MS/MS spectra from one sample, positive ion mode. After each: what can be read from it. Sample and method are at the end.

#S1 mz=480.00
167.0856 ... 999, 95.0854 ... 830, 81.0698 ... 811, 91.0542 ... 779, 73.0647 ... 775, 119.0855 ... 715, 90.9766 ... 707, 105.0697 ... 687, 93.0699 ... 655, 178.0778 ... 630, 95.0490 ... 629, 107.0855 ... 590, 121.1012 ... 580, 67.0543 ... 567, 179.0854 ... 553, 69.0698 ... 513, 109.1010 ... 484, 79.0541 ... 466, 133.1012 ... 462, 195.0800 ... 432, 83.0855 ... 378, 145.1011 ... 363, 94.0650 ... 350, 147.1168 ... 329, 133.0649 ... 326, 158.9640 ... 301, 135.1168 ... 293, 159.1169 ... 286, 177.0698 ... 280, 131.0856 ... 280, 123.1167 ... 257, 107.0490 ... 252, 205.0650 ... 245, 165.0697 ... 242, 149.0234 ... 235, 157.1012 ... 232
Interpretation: Reads as metal adduct ion. This scan alone may not settle the call. Estimated probability 0.72. RT 1035 s.

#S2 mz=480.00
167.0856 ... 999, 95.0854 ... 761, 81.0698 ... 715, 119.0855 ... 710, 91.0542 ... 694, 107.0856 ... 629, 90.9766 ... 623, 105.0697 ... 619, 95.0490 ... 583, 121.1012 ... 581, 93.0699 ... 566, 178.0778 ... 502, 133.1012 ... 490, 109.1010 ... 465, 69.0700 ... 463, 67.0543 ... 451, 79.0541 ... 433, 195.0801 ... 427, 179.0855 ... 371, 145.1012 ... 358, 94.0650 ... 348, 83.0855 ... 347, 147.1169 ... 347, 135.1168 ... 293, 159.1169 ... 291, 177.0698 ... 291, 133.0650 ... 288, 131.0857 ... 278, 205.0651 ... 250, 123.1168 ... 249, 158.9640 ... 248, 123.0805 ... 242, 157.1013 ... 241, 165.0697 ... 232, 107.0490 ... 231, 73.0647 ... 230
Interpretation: Reads as metal adduct ion. This scan alone may not settle the call. Estimated probability 0.72. RT 1034 s.

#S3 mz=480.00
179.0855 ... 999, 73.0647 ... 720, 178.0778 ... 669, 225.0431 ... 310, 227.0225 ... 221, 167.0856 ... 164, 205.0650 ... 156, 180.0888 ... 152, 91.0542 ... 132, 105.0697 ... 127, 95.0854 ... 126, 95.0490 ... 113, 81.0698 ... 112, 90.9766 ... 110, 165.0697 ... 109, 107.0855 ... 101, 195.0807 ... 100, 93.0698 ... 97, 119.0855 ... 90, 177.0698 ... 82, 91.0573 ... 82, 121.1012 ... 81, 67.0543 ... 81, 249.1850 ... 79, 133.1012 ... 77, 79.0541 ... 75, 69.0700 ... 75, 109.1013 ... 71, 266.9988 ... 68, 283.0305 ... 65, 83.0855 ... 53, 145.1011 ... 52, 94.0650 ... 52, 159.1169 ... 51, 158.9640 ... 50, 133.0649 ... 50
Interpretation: Reads as metal adduct ion. This scan alone may not settle the call. Estimated probability 0.72. RT 1038 s.

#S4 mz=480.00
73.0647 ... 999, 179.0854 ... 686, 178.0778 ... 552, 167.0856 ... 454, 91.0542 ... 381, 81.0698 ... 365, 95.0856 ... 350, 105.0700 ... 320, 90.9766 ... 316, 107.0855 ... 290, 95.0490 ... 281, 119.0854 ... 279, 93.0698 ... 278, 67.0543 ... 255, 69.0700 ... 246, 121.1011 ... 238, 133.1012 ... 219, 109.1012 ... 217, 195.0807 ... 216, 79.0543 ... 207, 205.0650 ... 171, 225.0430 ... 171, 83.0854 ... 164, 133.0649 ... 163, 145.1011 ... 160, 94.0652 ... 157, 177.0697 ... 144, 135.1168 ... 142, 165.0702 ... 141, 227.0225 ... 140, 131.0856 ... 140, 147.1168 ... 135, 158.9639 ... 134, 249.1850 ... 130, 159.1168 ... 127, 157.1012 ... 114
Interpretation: Reads as metal adduct ion. This scan alone may not settle the call. Estimated probability 0.72. RT 1036 s.

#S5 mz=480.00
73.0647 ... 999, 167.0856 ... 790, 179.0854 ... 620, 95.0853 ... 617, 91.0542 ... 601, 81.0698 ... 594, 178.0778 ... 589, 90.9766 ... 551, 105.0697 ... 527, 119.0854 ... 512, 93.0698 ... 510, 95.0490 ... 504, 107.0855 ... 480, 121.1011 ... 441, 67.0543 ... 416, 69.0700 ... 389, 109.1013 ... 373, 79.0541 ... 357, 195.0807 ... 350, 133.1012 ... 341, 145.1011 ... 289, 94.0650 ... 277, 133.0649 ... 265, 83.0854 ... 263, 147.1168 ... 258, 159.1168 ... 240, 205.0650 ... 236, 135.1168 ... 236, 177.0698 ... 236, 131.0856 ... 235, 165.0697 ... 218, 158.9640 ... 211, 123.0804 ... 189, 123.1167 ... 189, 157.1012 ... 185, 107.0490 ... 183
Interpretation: Reads as metal adduct ion. This scan alone may not settle the call. Estimated probability 0.72. RT 1035 s.

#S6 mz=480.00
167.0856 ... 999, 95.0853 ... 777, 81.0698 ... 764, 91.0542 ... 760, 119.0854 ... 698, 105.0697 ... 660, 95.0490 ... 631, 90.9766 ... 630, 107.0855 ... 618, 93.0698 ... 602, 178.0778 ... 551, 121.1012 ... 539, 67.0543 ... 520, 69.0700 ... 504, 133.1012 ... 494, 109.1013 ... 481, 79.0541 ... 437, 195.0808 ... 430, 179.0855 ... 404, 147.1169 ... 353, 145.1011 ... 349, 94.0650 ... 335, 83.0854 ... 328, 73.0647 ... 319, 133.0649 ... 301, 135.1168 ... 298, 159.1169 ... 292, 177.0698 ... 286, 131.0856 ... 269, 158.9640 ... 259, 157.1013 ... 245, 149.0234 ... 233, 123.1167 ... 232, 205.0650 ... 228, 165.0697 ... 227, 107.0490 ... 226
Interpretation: Reads as metal adduct ion. This scan alone may not settle the call. Estimated probability 0.72. RT 1034 s.

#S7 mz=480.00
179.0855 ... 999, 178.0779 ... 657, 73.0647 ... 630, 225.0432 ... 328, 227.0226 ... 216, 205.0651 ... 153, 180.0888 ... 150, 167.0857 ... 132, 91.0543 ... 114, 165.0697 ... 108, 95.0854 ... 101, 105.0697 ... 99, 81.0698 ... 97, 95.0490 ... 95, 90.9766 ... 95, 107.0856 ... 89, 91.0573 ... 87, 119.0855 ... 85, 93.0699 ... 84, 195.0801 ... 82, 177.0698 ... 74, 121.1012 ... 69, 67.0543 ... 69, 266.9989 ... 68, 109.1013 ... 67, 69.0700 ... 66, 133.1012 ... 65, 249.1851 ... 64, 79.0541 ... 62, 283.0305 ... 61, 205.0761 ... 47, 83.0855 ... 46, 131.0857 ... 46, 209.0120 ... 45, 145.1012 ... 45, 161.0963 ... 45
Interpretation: Reads as metal adduct ion. This scan alone may not settle the call. Estimated probability 0.72. RT 1038 s.

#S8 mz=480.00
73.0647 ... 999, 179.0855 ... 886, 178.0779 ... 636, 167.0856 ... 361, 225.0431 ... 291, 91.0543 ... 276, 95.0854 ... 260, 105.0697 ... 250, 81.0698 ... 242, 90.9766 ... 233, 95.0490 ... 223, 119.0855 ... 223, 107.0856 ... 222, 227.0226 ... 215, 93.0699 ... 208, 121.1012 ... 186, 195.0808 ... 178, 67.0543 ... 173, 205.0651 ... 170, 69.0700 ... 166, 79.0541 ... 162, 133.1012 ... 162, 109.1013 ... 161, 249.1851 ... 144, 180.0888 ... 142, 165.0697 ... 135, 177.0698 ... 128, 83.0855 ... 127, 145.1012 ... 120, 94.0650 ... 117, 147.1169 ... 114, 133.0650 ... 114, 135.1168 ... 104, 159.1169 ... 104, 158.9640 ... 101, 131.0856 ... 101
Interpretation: Reads as metal adduct ion. This scan alone may not settle the call. Estimated probability 0.72. RT 1036 s.

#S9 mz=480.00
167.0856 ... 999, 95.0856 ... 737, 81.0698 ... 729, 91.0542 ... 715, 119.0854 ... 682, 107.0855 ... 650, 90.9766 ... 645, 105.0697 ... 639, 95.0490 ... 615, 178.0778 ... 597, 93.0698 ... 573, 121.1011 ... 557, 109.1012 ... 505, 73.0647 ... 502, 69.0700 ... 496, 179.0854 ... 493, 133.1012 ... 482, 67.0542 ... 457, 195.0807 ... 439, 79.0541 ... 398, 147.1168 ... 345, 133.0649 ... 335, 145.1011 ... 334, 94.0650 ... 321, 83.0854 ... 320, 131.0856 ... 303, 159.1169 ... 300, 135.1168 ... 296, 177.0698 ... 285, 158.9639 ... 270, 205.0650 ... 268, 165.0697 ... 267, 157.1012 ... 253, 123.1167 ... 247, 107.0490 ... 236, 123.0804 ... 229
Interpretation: Reads as metal adduct ion. This scan alone may not settle the call. Estimated probability 0.72. RT 1034 s.

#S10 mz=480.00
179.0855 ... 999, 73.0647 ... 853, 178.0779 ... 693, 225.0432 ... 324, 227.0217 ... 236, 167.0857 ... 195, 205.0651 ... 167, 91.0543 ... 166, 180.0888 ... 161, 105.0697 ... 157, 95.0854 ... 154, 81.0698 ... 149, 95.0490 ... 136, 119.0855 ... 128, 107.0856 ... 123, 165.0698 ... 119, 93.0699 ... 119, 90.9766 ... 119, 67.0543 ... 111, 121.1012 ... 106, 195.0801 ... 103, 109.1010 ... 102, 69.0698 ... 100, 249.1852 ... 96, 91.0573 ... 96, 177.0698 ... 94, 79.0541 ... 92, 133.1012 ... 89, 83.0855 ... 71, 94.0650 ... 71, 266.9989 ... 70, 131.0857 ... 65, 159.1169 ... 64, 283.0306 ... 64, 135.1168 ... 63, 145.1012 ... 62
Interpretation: Reads as metal adduct ion. This scan alone may not settle the call. Estimated probability 0.72. RT 1037 s.

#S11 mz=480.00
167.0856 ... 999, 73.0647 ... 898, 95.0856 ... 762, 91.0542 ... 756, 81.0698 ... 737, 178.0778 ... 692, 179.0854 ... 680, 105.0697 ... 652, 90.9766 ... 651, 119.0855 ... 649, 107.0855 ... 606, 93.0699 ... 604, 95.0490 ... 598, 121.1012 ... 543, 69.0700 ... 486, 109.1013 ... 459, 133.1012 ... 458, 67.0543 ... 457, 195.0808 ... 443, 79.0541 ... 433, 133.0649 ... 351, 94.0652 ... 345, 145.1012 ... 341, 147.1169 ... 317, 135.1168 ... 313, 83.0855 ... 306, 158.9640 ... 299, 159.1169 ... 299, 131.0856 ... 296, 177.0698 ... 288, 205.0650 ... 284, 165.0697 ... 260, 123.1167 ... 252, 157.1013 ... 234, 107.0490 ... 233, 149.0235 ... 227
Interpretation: Reads as metal adduct ion. This scan alone may not settle the call. Estimated probability 0.72. RT 1035 s.

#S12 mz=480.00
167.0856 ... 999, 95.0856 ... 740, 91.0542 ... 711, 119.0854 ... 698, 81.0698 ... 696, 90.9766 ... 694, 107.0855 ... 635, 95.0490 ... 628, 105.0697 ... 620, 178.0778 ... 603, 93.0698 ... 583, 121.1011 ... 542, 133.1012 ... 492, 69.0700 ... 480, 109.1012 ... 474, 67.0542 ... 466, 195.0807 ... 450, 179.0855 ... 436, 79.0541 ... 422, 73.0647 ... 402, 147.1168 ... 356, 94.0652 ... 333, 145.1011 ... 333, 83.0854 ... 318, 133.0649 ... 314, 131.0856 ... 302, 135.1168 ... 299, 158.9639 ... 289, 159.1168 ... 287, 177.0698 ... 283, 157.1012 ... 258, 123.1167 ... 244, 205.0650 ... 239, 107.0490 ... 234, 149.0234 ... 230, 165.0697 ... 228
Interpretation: Reads as metal adduct ion. This scan alone may not settle the call. Estimated probability 0.72. RT 1034 s.

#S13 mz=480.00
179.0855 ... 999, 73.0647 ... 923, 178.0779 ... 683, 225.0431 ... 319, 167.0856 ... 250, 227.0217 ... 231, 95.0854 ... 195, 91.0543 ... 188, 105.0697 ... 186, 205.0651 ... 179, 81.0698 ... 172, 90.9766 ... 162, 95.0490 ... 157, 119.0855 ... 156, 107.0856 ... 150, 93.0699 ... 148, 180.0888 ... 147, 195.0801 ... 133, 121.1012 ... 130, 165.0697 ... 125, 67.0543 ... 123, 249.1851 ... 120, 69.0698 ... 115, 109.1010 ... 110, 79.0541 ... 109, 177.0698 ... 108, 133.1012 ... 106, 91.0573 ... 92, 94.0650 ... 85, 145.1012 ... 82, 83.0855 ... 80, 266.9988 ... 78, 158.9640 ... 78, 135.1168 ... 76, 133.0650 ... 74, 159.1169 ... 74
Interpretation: Reads as metal adduct ion. This scan alone may not settle the call. Estimated probability 0.72. RT 1037 s.

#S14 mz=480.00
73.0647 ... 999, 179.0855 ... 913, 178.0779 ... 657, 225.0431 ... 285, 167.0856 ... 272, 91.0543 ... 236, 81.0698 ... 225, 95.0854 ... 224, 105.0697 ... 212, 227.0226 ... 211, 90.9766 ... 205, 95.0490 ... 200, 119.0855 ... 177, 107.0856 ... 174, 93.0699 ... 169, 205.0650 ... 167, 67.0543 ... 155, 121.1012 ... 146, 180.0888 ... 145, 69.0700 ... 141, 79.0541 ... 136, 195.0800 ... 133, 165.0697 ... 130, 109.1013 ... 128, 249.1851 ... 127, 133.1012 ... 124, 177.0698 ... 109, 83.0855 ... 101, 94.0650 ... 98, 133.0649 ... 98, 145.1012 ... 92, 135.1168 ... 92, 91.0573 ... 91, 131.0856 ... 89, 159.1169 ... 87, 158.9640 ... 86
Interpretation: Reads as metal adduct ion. This scan alone may not settle the call. Estimated probability 0.72. RT 1037 s.

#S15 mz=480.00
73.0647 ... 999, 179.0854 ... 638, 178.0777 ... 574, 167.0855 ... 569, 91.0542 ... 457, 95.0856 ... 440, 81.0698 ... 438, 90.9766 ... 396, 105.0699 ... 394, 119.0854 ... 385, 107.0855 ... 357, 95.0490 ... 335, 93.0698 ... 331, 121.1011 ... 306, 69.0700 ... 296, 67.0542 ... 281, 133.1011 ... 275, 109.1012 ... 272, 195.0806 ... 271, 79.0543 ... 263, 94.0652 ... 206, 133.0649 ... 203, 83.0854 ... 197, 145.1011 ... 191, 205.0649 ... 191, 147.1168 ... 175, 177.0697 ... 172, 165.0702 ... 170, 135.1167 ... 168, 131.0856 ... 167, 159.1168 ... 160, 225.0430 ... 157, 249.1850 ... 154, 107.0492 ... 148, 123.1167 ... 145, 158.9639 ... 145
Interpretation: Reads as metal adduct ion. This scan alone may not settle the call. Estimated probability 0.72. RT 1036 s.

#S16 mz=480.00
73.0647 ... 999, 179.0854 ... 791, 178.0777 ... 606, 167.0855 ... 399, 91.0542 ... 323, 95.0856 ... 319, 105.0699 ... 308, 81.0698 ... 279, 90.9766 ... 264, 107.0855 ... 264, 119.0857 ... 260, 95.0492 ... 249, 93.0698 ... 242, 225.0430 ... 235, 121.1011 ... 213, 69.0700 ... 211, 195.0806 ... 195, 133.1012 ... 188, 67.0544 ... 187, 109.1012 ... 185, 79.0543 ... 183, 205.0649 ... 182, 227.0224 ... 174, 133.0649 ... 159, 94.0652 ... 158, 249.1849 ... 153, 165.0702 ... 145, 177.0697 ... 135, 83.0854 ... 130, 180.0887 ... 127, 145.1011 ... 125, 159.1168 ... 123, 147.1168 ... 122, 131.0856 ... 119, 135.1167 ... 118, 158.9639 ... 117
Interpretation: Reads as metal adduct ion. This scan alone may not settle the call. Estimated probability 0.72. RT 1036 s.

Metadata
Species named by the depositors: Water
Method: in-house method, reversed-phase LC-HRMS
Material: drinking water passive sampler extract
